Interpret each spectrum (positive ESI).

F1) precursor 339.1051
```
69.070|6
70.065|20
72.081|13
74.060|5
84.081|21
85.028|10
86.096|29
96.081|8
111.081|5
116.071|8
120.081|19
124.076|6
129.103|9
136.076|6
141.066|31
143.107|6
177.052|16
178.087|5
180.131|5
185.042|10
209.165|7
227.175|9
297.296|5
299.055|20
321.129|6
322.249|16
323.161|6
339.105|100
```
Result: Mass differences fit C6H10O5 to 177.052. Small ions: 143.107 C8H15O2+, 141.066 C6H9N2O2+, 136.076 C8H10NO+, 129.103 C6H13N2O+, 124.076 C7H10NO+, 120.081 C8H10N+, 116.071 C5H10NO2+, 111.081 C7H11O+, 96.081 C6H10N+, 86.096 C5H12N+, 85.028 C4H5O2+, 84.081 C5H10N+, 74.060 C3H8NO+, 72.081 C4H10N+, 70.065 C4H8N+, 69.070 C5H9+. Retention 2.4 min.

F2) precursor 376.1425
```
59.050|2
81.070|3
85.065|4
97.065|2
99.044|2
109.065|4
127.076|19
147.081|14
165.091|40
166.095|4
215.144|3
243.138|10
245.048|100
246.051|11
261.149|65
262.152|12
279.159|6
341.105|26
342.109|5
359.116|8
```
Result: Tentatively Cc1c(C)c2c(c(C)c1OS(=O)(=O)O)CCC(C)(CCC(=O)O)O2 (C16H22O7S, [M+NH4]+). Estimated probability 0.54. Retention 3.4 min.
Chance of each structure for C16H22O7S [M+NH4]+: Cc1c(C)c2c(c(C)c1OS(=O)(=O)O)CCC(C)(CCC(=O)O)O2: 54% | Cc1c(C)c(OS(=O)(=O)O)c(C)c(CCC2(C)CCC(=O)O2)c1O: 14% | other: 32%
Assigned peaks: 127.076: C7H11O2+ | 147.081: C10H11O+ | 165.091: C10H13O2+ | 245.048: C10H13O5S+ | 279.159: C16H23O4+ loss of H3NO3S | 341.105: C16H21O6S+ loss of H2O + NH3 | 359.116: C16H23O7S+ loss of NH3

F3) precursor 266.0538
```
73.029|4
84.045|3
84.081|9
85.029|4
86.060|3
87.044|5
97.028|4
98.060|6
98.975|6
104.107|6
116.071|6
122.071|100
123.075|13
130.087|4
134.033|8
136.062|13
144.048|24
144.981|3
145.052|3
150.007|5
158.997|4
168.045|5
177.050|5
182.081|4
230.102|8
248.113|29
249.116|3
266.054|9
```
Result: Small ions: 136.062 C5H6N5+, 122.071 C6H8N3+, 116.071 C5H10NO2+, 98.060 C5H8NO+, 84.081 C5H10N+. Retention 0.3 min.

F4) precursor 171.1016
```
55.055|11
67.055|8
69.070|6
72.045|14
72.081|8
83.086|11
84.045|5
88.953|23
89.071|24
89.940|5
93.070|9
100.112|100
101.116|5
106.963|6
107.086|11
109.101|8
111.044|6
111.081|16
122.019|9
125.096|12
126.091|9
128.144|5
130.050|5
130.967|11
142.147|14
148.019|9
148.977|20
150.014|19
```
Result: Best ion formula, uncertain: C9H15O3+. May be an in-source fragment. Some main peaks are unassigned, so the spectrum may be mixed. Retention 4.0 min.

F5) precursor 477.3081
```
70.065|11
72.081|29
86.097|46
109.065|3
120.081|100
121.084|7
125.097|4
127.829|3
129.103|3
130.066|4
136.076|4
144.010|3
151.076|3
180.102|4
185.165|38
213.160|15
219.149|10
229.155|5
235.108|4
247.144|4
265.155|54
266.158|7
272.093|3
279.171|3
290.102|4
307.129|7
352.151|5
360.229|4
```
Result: C25H41N4O5+; most likely C25H40N4O5 as [M+H]+. No structure assigned. Class: Polypeptides. Estimated probability 0.88. Retention 3.1 min.
Assigned peaks: 70.065: C4H8N+ | 72.081: C4H10N+ | 86.097: C5H12N+ | 120.081: C8H10N+ | 136.076: C8H10NO+ | 185.165: C10H21N2O+ | 213.160: C11H21N2O2+ | 219.149: C13H19N2O+ | 229.155: C11H21N2O3+ | 247.144: C14H19N2O2+ | 265.155: C14H21N2O3+ | 307.129: C15H19N2O5+ | 360.229: C20H30N3O3+

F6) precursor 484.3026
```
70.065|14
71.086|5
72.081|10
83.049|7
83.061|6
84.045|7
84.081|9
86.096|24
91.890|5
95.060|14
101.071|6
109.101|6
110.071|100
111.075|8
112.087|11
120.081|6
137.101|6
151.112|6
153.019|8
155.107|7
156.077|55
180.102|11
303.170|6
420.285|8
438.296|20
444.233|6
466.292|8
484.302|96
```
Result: Best ion formula, uncertain: C24H42N3O7+. Estimated probability 0.54. Retention 3.1 min.
Assigned peaks: 70.065: C4H8N+ | 71.086: C5H11+ | 72.081: C4H10N+ | 83.049: C5H7O+ | 83.061: C4H7N2+ | 84.045: C4H6NO+ | 84.081: C5H10N+ | 86.096: C5H12N+ | 95.060: C5H7N2+ | 101.071: C4H9N2O+ | 109.101: C8H13+ | 110.071: C5H8N3+ | 112.087: C5H10N3+ | 120.081: C8H10N+ | 151.112: C10H15O+ | 153.019: C7H5O4+ | 155.107: C9H15O2+ | 156.077: C6H10N3O2+ | 180.102: C10H14NO2+ | 420.285: C23H38N3O4+ loss of CH2O2 + H2O | 438.296: C23H40N3O5+ loss of CH2O2 | 466.292: C24H40N3O6+ loss of H2O | 484.302: C24H42N3O7+ precursor

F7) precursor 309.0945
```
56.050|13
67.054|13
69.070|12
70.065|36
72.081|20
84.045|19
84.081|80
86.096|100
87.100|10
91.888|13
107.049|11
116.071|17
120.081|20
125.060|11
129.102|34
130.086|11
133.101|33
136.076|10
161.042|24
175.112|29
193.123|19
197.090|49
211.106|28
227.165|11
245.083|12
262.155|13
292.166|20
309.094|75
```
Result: Small ions: 136.076 C8H10NO+, 130.086 C6H12NO2+, 129.102 C6H13N2O+, 125.060 C7H9O2+, 120.081 C8H10N+, 116.071 C5H10NO2+, 107.049 C7H7O+, 86.096 C5H12N+, 84.081 C5H10N+, 84.045 C4H6NO+, 72.081 C4H10N+, 70.065 C4H8N+, 69.070 C5H9+, 67.054 C5H7+, 56.050 C3H6N+. Tentative formulas, best first: C11H13N6O5+ 0.08. Retention 2.1 min.

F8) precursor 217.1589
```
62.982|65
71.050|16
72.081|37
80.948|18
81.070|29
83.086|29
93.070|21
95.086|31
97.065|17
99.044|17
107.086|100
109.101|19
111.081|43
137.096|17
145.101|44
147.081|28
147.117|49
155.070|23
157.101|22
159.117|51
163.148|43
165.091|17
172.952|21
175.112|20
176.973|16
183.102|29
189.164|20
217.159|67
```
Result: Best ion formula, uncertain: C15H21O+. Estimated probability 0.84. Retention 3.6 min.
Assigned peaks: 71.050: C4H7O+ | 81.070: C6H9+ | 83.086: C6H11+ | 93.070: C7H9+ | 95.086: C7H11+ | 97.065: C6H9O+ | 107.086: C8H11+ | 109.101: C8H13+ | 111.081: C7H11O+ | 137.096: C9H13O+ loss of C6H8 | 145.101: C11H13+ loss of C4H8O | 147.081: C10H11O+ loss of C5H10 | 147.117: C11H15+ loss of C4H6O | 157.101: C12H13+ loss of C3H8O | 159.117: C12H15+ loss of C3H6O | 163.148: C12H19+ loss of C3H2O | 175.112: C12H15O+ loss of C3H6 | 189.164: C14H21+ loss of CO | 217.159: C15H21O+ precursor

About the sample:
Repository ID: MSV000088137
